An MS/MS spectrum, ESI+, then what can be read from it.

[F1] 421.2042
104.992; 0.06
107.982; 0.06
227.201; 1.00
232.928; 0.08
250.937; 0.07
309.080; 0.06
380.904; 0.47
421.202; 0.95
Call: Likely formula C17H34O10 ([M+Na]+, ion C17H34NaO10+). This ion alone may not settle the call. Confidence 0.86. Elutes at 7.5 min.
Assigned peaks: m/z 421.202 precursor; m/z 309.080 C9H18NaO10+; m/z 227.201 C14H27O2+

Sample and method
Instrument: Q Exactive
Study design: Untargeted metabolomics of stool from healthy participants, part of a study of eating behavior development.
Method: C18 RP-UHPLC, Q Exactive, positive mode
Run type: blank
Project: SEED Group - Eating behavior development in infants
